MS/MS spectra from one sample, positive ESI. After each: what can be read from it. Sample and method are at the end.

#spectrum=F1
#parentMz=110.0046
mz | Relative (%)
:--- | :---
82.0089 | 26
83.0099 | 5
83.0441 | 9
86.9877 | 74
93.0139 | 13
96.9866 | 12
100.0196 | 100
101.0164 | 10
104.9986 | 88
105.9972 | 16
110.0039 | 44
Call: Ion formula probably C5H4NS+. This ion alone may not settle the call. Some main peaks are unassigned, so the spectrum may be mixed. Eluted at 13 s.

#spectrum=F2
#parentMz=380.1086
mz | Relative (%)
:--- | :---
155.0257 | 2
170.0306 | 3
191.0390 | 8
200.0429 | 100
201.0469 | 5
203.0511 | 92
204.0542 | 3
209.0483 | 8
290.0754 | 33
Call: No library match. Tentative formulas, best first: C17H22N3O3S2+ (score 0.31, explains 100%). Mass differences fit C6H12O6 to 200.0429. Eluted at 15 s.

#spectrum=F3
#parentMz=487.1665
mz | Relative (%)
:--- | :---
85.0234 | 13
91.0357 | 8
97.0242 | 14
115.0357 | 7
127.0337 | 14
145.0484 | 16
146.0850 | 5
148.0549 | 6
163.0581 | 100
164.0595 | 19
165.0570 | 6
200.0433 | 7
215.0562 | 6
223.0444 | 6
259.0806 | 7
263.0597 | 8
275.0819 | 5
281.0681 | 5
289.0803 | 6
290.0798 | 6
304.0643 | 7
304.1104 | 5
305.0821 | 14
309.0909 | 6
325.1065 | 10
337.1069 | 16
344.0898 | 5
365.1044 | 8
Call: Composition C18H31O15+; not identified further. This scan alone may not settle the call. (p = 0.96). Eluted at 17 s.
Peaks: m/z 145.0484 C6H9O4+; m/z 163.0581 C6H11O5+; m/z 215.0562 C9H11O6+; m/z 223.0444 C7H11O8+; m/z 259.0806 C11H15O7+; m/z 263.0597 C6H15O11+; m/z 305.0821 C12H17O9+ (C6H14O6 lost); m/z 365.1044 C14H21O11+ (C4H10O4 lost)

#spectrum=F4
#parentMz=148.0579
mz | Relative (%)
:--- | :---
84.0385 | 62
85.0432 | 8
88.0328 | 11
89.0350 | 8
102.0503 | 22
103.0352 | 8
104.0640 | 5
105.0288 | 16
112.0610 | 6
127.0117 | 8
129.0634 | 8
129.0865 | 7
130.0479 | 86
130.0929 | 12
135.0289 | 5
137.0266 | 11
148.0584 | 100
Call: Ion formula probably C3H11NNaO4+. This ion alone may not settle the call. Eluted at 17 s.

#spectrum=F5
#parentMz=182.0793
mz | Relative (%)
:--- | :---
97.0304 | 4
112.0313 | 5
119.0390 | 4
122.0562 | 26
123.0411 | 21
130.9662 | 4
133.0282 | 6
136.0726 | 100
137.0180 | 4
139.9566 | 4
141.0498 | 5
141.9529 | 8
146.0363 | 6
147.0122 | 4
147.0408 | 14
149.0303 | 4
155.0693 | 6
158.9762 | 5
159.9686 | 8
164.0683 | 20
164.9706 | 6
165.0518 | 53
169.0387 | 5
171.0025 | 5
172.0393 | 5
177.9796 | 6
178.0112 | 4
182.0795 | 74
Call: Ion formula probably C9H12NO3+. Eluted at 21 s.

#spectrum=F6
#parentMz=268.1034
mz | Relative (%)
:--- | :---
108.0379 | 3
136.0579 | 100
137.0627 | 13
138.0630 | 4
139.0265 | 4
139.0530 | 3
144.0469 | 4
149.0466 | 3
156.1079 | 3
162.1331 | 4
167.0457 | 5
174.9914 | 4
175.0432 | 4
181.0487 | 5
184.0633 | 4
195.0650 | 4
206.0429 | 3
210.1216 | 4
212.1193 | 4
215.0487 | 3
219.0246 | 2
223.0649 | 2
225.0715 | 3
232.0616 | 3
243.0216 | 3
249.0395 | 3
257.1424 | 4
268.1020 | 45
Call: Ion formula probably C10H14N5O4+. Class: Purine nucleosides. (p = 0.68). Eluted at 21 s.
Peaks: m/z 167.0457 C7H7N2O3+ (C3H7N3O lost); m/z 268.1020 precursor
Ranked candidates for C10H13N5O4 [M+H]+: Adenosine, Nc1ncnc2c1ncn2C1OC(CO)C(O)C1O 10%; none of these 90%

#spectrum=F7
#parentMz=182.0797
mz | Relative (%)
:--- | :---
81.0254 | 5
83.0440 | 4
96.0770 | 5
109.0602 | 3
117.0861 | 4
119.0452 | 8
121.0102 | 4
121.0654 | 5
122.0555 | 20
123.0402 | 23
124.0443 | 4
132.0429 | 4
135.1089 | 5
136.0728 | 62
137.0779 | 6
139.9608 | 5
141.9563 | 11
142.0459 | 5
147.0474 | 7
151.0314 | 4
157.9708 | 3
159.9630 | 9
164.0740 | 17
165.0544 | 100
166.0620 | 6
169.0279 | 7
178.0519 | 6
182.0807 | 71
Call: Composition C9H12NO3+; not identified further. This scan alone may not settle the call. Eluted at 22 s.

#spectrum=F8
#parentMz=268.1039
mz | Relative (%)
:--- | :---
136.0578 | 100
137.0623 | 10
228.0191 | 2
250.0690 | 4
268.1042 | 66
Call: [M+H]+ of C10H13N5O4; a weak lead is Adenosine, Nc1ncnc2c1ncn2C1OC(CO)C(O)C1O or something close to it. This scan alone may not settle the call. (p = 0.61). Eluted at 23 s.
Ranked candidates for C10H13N5O4 [M+H]+: Adenosine, Nc1ncnc2c1ncn2C1OC(CO)C(O)C1O 30%; none of these 70%

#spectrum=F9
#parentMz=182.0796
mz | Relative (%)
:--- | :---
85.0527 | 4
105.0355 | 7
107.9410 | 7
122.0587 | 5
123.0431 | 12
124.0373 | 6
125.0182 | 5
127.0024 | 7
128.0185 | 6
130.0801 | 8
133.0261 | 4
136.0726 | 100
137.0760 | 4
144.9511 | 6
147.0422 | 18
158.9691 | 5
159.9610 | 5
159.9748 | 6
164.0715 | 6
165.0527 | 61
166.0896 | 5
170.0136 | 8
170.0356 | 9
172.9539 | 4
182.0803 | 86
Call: Composition C9H12NO3+; not identified further. This scan alone may not settle the call. Eluted at 23 s.

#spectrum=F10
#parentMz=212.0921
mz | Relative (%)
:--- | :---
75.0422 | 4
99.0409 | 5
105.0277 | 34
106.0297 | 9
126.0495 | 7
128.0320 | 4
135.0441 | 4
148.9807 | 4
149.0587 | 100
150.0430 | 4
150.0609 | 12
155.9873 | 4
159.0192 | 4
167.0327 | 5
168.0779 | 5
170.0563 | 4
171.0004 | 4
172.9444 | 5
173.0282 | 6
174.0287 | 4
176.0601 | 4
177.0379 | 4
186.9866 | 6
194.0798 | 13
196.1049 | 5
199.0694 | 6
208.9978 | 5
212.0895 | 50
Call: Likely formula C10H10O4 ([M+NH4]+, ion C10H14NO4+). (p = 0.73). Eluted at 26 s.
Peaks: m/z 135.0441 C8H7O2+ (C2H7NO2 lost); m/z 149.0587 C9H9O2+ (CH5NO2 lost); m/z 167.0327 C8H7O4+ (C2H7N lost); m/z 194.0798 C10H12NO3+ (H2O lost); m/z 212.0895 precursor
Ranked candidates for C10H10O4 [M+NH4]+: 2-formyloxyethyl benzoate, O=COCCOC(=O)c1ccccc1 (in silico) 19%; none of these 81%

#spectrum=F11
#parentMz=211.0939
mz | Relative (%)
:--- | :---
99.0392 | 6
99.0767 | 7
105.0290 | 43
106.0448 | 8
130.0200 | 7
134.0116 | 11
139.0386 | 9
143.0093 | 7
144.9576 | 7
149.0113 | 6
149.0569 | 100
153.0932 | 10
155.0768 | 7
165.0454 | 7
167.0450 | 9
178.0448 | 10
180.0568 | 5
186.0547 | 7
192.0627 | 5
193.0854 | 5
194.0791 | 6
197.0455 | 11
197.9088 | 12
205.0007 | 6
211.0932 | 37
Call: Composition C11H15O4+; not identified further. This scan alone may not settle the call. Some main peaks are unassigned, so the spectrum may be mixed. Eluted at 27 s.

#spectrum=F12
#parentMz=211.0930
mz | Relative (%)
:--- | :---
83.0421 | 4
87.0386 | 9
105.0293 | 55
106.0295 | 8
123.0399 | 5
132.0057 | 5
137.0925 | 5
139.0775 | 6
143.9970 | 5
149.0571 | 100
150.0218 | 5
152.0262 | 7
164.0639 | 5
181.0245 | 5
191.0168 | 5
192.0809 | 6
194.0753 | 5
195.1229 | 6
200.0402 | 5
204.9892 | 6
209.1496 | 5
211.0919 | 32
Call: Ion formula probably C9H16NaO4+. This scan alone may not settle the call. (p = 0.80). Eluted at 27 s.
Peaks: m/z 105.0293 C5H6NaO+ (C4H10O3 lost); m/z 123.0399 C5H8NaO2+ (C4H8O2 lost); m/z 137.0925 C7H14NaO+ (C2H2O3 lost); m/z 149.0571 C7H10NaO2+ (C2H6O2 lost); m/z 211.0919 precursor

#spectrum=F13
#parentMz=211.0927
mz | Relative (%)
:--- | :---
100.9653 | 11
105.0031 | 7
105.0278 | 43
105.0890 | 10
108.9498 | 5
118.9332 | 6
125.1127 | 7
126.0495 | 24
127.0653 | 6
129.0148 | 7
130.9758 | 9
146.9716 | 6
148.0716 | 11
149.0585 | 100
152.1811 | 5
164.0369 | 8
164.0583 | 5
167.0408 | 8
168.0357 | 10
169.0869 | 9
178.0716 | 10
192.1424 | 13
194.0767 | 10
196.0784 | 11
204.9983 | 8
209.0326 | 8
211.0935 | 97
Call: Ion formula probably C9H16NaO4+. This scan alone may not settle the call. Eluted at 31 s.

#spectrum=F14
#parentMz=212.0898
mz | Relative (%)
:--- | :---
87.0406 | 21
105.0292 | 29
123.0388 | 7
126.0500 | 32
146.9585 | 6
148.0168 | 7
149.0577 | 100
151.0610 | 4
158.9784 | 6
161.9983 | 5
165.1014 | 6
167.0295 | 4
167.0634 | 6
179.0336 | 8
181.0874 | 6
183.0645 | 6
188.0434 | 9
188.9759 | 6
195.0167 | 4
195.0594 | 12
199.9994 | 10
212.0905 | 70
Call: Likely formula C10H10O4 ([M+NH4]+, ion C10H14NO4+). Eluted at 34 s.

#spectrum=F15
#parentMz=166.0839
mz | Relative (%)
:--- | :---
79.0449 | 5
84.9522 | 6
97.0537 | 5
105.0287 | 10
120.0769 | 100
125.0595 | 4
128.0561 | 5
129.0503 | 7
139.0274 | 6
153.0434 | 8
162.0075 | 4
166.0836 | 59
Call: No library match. Tentative formulas, best first: C4H12N3O4+ (score 0.09, explains 38%). Mass differences fit CH2O2 to 120.0769. Eluted at 35 s.

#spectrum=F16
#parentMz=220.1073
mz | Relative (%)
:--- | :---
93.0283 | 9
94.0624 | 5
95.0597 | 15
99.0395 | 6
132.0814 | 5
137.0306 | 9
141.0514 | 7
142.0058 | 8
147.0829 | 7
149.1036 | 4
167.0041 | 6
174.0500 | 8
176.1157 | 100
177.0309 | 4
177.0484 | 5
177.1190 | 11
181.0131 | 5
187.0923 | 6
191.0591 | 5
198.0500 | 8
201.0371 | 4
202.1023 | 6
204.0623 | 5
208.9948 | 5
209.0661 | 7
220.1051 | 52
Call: Ion formula probably C11H14N3O2+. The call may need more than this one scan. (p = 0.70). Eluted at 37 s.
Peaks: m/z 95.0597 C5H7N2+ (C6H7NO2 lost); m/z 132.0814 C9H10N+ (C2H4N2O2 lost); m/z 176.1157 C10H14N3+ (CO2 lost); m/z 220.1051 precursor

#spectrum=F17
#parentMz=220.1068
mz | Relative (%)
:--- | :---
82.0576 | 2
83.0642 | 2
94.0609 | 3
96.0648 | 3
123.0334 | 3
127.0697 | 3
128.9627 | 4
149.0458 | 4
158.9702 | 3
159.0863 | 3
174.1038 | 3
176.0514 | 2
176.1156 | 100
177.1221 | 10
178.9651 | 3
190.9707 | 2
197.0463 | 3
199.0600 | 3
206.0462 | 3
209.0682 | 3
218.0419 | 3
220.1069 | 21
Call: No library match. Tentative formulas, best first: C11H14N3O2+ (score 0.16, explains 30%). Mass differences fit CO2 to 176.1156. Eluted at 38 s.

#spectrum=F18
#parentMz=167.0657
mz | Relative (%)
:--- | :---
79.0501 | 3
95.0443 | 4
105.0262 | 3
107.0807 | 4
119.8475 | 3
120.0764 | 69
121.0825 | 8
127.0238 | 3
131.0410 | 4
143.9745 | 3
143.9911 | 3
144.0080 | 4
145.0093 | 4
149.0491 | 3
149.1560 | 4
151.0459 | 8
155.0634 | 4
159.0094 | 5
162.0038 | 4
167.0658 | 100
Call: Ion formula probably C4H11N2O5+. This ion alone may not settle the call. Eluted at 41 s.

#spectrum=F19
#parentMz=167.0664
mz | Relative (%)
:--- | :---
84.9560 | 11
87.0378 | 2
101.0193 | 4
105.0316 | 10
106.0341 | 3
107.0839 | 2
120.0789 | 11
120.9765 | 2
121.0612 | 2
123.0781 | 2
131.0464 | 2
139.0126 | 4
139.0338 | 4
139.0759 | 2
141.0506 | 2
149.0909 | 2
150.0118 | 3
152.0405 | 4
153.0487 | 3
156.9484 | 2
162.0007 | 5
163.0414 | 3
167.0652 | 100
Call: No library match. No formula scored well. Mass differences fit C2H4 to 139.0338, CH2O2 to 121.0612. Eluted at 42 s.

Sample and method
Species: Homo sapiens
Acquired on: maXis
Clinical group: healthy
Material: skin
Data set: DrugMetabolism
Repository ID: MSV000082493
